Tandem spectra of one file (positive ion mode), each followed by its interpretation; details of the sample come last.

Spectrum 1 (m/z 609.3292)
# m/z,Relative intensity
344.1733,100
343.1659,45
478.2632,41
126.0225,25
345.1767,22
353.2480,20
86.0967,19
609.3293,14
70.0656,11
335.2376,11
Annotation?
Low-mass fragments fit 86.0967 C5H12N+, 70.0656 C4H8N+. Possible markers: 86.0967 (leucine or isoleucine immonium). No confident formula. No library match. Observed at 2.8 min.

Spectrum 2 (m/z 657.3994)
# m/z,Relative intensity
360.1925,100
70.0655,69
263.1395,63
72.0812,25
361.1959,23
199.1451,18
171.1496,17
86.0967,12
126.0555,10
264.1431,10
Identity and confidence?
[M+H]+ of C34H52N6O7; a weak lead is CC(C)C(N)C(=O)NC(C(=O)NC(C(=O)N1CCCC1C(=O)N1CCCC1C(=O)NC(Cc1ccccc1)C(=O)O)C(C)C)C(C)C or something close to it. Observed at 2.9 min.
Candidates for C34H52N6O7 [M+H]+, with the chance of each: CC(C)C(N)C(=O)NC(C(=O)NC(C(=O)N1CCCC1C(=O)N1CCCC1C(=O)NC(Cc1ccccc1)C(=O)O)C(C)C)C(C)C (0.67); not listed (0.33)
Annotated peaks: 70.0655 C4H8N+; 72.0812 C4H10N+; 86.0967 C5H12N+; 126.0555 C6H8NO2+; 171.1496 C9H19N2O+; 199.1451 C10H19N2O2+; 263.1395 C14H19N2O3+; 360.1925 C19H26N3O4+

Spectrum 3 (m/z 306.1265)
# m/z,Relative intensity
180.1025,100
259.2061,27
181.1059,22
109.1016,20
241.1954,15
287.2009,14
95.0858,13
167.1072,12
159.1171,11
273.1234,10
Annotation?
Low-mass fragments fit 159.1171 C12H15+, 109.1016 C8H13+, 95.0858 C7H11+. No confident formula. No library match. Observed at 3.1 min.

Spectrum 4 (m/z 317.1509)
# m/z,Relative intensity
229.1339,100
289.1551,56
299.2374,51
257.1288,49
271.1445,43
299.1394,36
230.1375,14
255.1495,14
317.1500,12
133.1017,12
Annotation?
C17H21N2O4+; most likely C17H20N2O4 as [M+H]+. No structure assigned. Observed at 3.6 min.
Annotated peaks: 133.1017 C10H13+; 229.1339 C14H17N2O+ loss of C3H4O3; 255.1495 C16H19N2O+ loss of CH2O3; 257.1288 C15H17N2O2+ loss of C2H4O2; 271.1445 C16H19N2O2+ loss of CH2O2; 289.1551 C16H21N2O3+ loss of CO; 299.1394 C17H19N2O3+ loss of H2O; 317.1500 C17H21N2O4+ precursor

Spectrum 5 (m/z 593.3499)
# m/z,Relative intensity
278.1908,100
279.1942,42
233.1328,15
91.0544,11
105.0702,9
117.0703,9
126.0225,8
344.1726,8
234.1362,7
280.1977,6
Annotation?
Low-mass fragments fit 117.0703 C9H9+, 105.0702 C8H9+, 91.0544 C7H7+. No confident formula. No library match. Observed at 3.7 min.

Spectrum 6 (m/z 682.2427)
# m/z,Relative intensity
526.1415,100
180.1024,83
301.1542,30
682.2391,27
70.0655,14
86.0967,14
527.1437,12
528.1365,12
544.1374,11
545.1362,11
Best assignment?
Low-mass fragments fit 86.0967 C5H12N+, 70.0655 C4H8N+. No confident formula. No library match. Observed at 4.0 min.

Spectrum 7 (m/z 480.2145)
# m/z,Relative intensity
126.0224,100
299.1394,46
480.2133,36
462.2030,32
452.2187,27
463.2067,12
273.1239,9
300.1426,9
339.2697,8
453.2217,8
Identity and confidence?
Tentative composition C26H30N3O6+. Observed at 4.4 min.
Candidates for C26H29N3O6 [M+H]+, with the chance of each: C=CC1=C(C)C(=Cc2[nH]c(Cc3[nH]c(C=O)c(C)c3CCC(=O)O)c(CCC(=O)O)c2C)NC1=O (0.05); C=CC1=C(C)C(=O)NC1=Cc1[nH]c(Cc2[nH]c(C=O)c(C)c2CCC(=O)O)c(CCC(=O)O)c1C (0.05); not listed (0.90)
Annotated peaks: 273.1239 C15H17N2O3+; 299.1394 C17H19N2O3+; 452.2187 C25H30N3O5+ loss of CO; 462.2030 C26H28N3O5+ loss of H2O; 480.2133 C26H30N3O6+ precursor

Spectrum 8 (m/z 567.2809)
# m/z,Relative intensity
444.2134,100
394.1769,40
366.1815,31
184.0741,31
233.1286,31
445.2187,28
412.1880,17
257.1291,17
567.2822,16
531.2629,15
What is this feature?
No confident formula. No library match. Observed at 4.5 min.

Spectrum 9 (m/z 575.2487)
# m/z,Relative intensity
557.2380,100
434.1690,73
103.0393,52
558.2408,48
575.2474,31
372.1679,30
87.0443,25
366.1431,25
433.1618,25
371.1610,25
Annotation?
Mass differences fit H2O to 557.2380, C8H13NO5 to 372.1679. Low-mass fragments fit 103.0393 C4H7O3+, 87.0443 C4H7O2+. Ranked ion formulas (unconfirmed): C29H36N4NaO7+ (score 0.23, explains 93%). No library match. Observed at 4.6 min.

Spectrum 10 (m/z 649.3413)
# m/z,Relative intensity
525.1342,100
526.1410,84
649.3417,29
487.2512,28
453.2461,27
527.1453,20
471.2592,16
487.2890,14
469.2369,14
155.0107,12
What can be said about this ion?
The ion is C29H54NaO14+. This ion alone may not settle the call. Much of the strong signal is not assigned to this ion. Observed at 4.9 min.

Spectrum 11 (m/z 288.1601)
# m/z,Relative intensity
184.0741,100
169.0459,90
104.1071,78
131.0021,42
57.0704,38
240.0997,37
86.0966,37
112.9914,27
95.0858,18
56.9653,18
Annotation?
Low-mass fragments fit 104.1071 C5H14NO+, 95.0858 C7H11+, 86.0966 C5H12N+, 57.0704 C4H9+. Possible markers: 104.1071 (choline). No confident formula. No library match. Observed at 5.1 min.

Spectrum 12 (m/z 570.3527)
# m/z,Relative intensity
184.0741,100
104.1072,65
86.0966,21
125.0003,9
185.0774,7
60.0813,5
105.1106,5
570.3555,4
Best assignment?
Low-mass fragments fit 104.1072 C5H14NO+, 86.0966 C5H12N+, 60.0813 C3H10N+. Possible markers: 104.1072 (choline). Ranked ion formulas (unconfirmed): C30H49N3NaO6+ (score 0.44, explains 91%). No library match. Observed at 5.1 min.

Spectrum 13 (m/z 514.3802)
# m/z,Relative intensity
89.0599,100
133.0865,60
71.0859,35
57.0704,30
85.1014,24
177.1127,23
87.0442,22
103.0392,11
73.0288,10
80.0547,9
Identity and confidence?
Low-mass fragments fit 133.0865 C6H13O3+, 103.0392 C4H7O3+, 89.0599 C4H9O2+, 87.0442 C4H7O2+, 85.1014 C6H13+, 73.0288 C3H5O2+, 71.0859 C5H11+, 57.0704 C4H9+. Possible markers: 133.0865 (polyethylene glycol unit), 89.0599 (polyethylene glycol unit). No confident formula. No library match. Observed at 5.4 min.

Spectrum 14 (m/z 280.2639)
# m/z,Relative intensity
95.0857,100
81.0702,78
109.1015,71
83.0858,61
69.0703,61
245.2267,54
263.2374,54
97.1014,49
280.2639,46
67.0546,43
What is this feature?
A weak lead: FA 18:2 amide, C18H33NO, [M+H]+. Observed at 5.5 min.
Annotated peaks: 67.0546 C5H7+; 69.0703 C5H9+; 81.0702 C6H9+; 83.0858 C6H11+; 95.0857 C7H11+; 97.1014 C7H13+; 109.1015 C8H13+; 245.2267 C18H29+ loss of H2O + NH3; 263.2374 C18H31O+ loss of NH3; 280.2639 C18H34NO+ precursor

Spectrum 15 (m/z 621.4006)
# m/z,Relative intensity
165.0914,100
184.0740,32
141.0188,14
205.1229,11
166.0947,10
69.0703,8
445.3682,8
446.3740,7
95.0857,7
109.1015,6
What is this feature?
Low-mass fragments fit 141.0188 C6H5O4+, 109.1015 C8H13+, 95.0857 C7H11+, 69.0703 C5H9+. No confident formula. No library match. Observed at 5.5 min.

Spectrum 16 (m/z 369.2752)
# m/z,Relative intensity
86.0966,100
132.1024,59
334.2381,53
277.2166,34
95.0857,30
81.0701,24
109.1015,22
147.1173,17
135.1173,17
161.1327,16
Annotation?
Tentative composition C20H37N2O4+. Likely class: Carboxylic acids and derivatives. Observed at 5.7 min.
Annotated peaks: 81.0701 C6H9+; 86.0966 C5H12N+; 95.0857 C7H11+; 109.1015 C8H13+; 132.1024 C6H14NO2+; 135.1173 C10H15+; 147.1173 C11H15+; 161.1327 C12H17+; 277.2166 C18H29O2+ loss of C2H8N2O2; 334.2381 C20H32NO3+ loss of H2O + NH3

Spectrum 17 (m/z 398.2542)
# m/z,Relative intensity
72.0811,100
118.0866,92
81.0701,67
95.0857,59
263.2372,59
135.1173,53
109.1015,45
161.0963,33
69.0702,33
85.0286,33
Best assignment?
C21H36NO6+; most likely C21H35NO6 as [M+H]+. No structure assigned. Observed at 5.7 min.
Annotated peaks: 69.0702 C5H9+; 72.0811 C4H10N+; 81.0701 C6H9+; 85.0286 C4H5O2+; 95.0857 C7H11+; 109.1015 C8H13+; 118.0866 C5H12NO2+; 135.1173 C10H15+; 161.0963 C11H13O+; 263.2372 C18H31O+

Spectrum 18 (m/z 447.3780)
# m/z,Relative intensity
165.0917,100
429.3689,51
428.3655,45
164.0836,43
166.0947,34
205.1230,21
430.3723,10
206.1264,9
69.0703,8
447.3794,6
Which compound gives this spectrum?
Mass differences fit H2O to 429.3689. Low-mass fragments fit 165.0917 C10H13O2+, 69.0703 C5H9+. No confident formula. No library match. Observed at 5.9 min.

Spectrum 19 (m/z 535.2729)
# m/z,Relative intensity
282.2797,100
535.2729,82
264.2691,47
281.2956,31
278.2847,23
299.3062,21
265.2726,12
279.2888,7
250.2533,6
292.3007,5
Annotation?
No confident formula. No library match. Observed at 6.0 min.

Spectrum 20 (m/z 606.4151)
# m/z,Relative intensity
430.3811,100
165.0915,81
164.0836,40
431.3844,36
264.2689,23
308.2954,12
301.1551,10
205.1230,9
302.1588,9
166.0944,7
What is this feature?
No confident formula. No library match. Observed at 6.0 min.

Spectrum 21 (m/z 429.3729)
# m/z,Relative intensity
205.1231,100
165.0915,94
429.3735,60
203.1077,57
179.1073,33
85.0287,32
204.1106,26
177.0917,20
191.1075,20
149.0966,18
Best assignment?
The ion is C29H49O2+. Likely class: Prenol lipids. This scan alone may not settle the call. Observed at 6.8 min.
Candidates for C29H48O2 [M+H]+, with the chance of each: Cc1c(C)c2c(c(C)c1O)CCC(C)(C=CCC(C)CCCC(C)CCCC(C)C)O2 (0.21); not listed (0.79)
Annotated peaks: 85.0287 C4H5O2+; 149.0966 C10H13O+; 165.0915 C10H13O2+; 177.0917 C11H13O2+; 179.1073 C11H15O2+; 191.1075 C12H15O2+; 203.1077 C13H15O2+; 205.1231 C13H17O2+; 429.3735 C29H49O2+ precursor

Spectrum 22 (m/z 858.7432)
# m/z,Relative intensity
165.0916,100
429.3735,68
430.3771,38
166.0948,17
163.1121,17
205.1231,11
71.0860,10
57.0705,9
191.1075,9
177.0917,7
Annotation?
Low-mass fragments fit 163.1121 C11H15O+, 71.0860 C5H11+, 57.0705 C4H9+. No confident formula. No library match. Observed at 7.0 min.

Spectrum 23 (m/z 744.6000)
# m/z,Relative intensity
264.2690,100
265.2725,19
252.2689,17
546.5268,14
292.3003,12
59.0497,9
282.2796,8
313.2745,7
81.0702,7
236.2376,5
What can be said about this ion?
C42H82NO9+; most likely C42H81NO9 as [M+H]+. No structure assigned. Likely class: Sphingolipids. Observed at 7.1 min.
Annotated peaks: 59.0497 C3H7O+; 81.0702 C6H9+; 236.2376 C16H30N+; 252.2689 C17H34N+; 264.2690 C18H34N+; 282.2796 C18H36NO+; 292.3003 C20H38N+; 313.2745 C19H37O3+; 546.5268 C36H68NO2+

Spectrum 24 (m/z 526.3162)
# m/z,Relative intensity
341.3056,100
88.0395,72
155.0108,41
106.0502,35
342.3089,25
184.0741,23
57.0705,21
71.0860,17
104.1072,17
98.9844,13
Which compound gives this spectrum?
A weak lead: LPS 18:0, C24H48NO9P, [M+H]+. Observed at 7.8 min.
Annotated peaks: 57.0705 C4H9+; 71.0860 C5H11+; 88.0395 C3H6NO2+; 98.9844 H4O4P+; 104.1072 C5H14NO+; 106.0502 C3H8NO3+; 155.0108 C3H8O5P+; 184.0741 C5H15NO4P+; 341.3056 C21H41O3+

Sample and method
Organism or sample type: Mus musculus
Mass spectrometer: Q-Exactive
Run details: material: feces
Data set: assorted dataset
